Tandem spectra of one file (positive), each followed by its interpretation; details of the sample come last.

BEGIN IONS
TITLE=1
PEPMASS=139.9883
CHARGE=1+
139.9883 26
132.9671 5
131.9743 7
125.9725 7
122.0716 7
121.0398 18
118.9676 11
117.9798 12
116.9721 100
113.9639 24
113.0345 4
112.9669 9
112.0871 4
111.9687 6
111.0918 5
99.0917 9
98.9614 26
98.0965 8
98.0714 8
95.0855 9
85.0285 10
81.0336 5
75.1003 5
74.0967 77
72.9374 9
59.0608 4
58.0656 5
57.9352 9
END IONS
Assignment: Reads as inorganic or metal-containing ion. A better scan would help confirm this. Estimated probability 0.78. tR 373 s.

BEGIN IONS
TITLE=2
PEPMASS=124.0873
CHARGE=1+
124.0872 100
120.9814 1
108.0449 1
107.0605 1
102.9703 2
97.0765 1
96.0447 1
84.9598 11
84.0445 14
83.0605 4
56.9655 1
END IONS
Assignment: Neutral losses: NH3 to 107.0605. Ion formula probably C6H10N3+. The call may need more than this one scan. tR 367 s.

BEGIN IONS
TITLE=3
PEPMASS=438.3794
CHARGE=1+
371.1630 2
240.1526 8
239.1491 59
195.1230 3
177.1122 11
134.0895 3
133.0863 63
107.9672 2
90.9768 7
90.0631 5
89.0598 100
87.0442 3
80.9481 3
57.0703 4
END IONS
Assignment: Likely formula C23H48O6 ([M+NH4]+, ion C23H52NO6+). Estimated probability 0.90. tR 375 s.
Chance of each structure for C23H48O6 [M+NH4]+: 0.13 2-[2-[2-[2-(2-tridecoxyethoxy)ethoxy]ethoxy]ethoxy]ethanol, CCCCCCCCCCCCCOCCOCCOCCOCCOCCO; 0.08 CCCCCCCCCCCC(C)OCCOCCOCCOCCOCCO (in silico); 0.03 CCCCCCCC(CCCCC)OCCOCCOCCOCCOCCO; 0.76 something else

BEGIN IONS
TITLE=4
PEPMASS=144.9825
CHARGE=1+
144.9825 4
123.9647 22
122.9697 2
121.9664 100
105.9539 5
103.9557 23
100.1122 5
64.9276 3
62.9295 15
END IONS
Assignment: Reads as inorganic or metal-containing ion. Estimated probability 0.80. tR 376 s.

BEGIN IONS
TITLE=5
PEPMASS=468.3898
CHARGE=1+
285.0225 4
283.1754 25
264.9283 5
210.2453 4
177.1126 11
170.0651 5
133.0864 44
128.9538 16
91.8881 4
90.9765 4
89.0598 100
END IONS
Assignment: Likely formula C24H50O7 ([M+NH4]+, ion C24H54NO7+). Estimated probability 0.76. tR 366 s.
Chance of each structure for C24H50O7 [M+NH4]+: 0.14 Hexaethylene glycol monododecyl ether, CCCCCCCCCCCCOCCOCCOCCOCCOCCOCCO; 0.10 CCCCCCCCCCC(C)OCCOCCOCCOCCOCCOCCO (in silico); 0.05 CC(C)CC(C)CC(CC(C)C)OCCOCCOCCOCCOCCOCCO; 0.71 something else

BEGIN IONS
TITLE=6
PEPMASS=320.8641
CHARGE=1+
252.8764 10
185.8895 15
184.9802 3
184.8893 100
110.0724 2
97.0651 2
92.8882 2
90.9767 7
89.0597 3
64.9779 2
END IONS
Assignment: Reads as inorganic or metal-containing ion. Estimated probability 0.80. tR 368 s.

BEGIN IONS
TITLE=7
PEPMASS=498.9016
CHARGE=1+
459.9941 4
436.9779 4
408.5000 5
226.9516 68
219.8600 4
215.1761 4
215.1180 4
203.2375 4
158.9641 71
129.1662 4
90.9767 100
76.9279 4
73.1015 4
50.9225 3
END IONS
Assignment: Reads as salt cluster ion (C7H3O10F6Na6+). Estimated probability 0.96. tR 366 s.

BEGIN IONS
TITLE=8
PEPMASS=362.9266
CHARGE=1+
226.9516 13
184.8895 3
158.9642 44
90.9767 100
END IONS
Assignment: Reads as salt cluster ion (C5H5O10Na6+). Estimated probability 0.94. tR 369 s.

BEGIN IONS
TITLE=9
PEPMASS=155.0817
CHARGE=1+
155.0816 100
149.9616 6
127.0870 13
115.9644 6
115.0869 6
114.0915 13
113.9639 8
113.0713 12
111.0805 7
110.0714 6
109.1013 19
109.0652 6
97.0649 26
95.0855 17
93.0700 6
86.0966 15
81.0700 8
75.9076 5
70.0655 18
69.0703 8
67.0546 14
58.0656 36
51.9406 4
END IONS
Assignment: Neutral losses: CO to 127.0870, C2H2O to 113.0713. Ion formula probably C7H11N2O2+. Estimated probability 0.67. tR 367 s.

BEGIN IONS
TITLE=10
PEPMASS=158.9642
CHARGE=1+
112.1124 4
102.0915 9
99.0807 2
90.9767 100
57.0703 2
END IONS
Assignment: Reads as inorganic or metal-containing ion. Estimated probability 0.80. tR 377 s.

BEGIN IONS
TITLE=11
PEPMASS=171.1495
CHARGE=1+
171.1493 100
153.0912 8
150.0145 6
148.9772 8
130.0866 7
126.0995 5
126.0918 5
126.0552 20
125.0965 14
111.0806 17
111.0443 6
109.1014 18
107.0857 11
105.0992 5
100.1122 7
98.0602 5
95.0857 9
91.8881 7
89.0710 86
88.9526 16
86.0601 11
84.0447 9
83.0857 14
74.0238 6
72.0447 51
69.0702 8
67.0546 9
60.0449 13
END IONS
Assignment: Likely formula C9H18N2O ([M+H]+, ion C9H19N2O+). Estimated probability 0.83. tR 368 s.

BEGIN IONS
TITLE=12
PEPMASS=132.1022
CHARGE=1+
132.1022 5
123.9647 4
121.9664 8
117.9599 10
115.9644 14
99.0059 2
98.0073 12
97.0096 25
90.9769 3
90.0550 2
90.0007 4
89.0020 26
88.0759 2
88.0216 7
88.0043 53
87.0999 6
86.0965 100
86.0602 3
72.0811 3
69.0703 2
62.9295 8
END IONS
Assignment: Neutral losses: CH2O2 to 86.0965. Likely formula C6H13NO2 ([M+H]+, ion C6H14NO2+). Some main peaks are unassigned, so the spectrum may be mixed. tR 368 s.

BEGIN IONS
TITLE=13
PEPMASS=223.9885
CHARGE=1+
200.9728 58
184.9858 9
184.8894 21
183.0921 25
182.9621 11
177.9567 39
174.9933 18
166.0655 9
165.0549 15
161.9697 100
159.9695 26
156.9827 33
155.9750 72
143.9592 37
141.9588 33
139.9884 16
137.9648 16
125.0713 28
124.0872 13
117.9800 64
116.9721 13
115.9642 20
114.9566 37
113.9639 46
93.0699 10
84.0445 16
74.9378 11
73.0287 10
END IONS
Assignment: Reads as inorganic or metal-containing ion. Estimated probability 0.80. tR 371 s.

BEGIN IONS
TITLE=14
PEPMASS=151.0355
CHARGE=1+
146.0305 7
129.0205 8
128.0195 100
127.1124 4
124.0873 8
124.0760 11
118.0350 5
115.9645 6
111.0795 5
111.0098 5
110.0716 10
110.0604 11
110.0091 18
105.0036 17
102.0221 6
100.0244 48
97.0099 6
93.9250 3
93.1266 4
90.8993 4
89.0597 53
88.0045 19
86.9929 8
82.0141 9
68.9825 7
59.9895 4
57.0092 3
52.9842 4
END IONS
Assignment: Reads as magnesium adduct ion (MgC5H7N2O2+). A better scan would help confirm this. Estimated probability 0.80. tR 377 s.

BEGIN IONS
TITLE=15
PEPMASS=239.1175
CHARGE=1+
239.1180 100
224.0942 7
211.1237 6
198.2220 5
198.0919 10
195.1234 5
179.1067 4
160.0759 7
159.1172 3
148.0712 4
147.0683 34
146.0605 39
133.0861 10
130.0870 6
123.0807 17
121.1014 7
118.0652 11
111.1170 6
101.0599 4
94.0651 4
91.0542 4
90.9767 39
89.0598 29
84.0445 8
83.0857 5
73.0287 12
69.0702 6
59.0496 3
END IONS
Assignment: Neutral losses: CO to 211.1237. Likely formula C15H14N2O ([M+H]+, ion C15H15N2O+). A better scan would help confirm this. Estimated probability 0.75. tR 367 s.

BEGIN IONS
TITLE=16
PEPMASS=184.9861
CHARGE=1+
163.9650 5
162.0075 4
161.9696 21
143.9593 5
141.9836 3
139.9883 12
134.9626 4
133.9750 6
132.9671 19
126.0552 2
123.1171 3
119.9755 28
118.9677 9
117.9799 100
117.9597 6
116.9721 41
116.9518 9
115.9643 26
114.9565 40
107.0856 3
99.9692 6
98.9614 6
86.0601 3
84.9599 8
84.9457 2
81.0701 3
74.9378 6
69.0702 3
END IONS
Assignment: Reads as inorganic or metal-containing ion. Estimated probability 0.80. tR 369 s.

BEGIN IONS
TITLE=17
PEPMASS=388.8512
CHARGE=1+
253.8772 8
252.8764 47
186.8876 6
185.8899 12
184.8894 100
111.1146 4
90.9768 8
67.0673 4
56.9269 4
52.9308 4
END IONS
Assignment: Reads as inorganic or metal-containing ion. Estimated probability 0.80. tR 374 s.

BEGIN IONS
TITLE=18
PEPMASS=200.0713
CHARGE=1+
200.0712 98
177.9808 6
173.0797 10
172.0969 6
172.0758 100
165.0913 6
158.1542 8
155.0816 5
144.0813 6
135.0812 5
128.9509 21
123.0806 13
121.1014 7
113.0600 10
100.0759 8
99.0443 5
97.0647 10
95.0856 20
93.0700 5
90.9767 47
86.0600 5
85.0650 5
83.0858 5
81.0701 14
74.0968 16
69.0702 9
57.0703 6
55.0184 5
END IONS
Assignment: Neutral losses: CO to 172.0758. Fragments with one fitting formula: 144.0813 C10H10N+, 123.0806 C8H11O+, 121.1014 C9H13+. tR 373 s.

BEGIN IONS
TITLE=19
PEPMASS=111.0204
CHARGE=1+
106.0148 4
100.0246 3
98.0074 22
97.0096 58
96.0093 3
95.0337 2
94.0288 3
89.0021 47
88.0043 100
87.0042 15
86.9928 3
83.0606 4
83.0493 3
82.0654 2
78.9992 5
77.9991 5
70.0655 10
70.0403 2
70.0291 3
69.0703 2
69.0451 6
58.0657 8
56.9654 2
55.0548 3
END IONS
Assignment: Unknown. tR 370 s.

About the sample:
Run details: a blank or control run
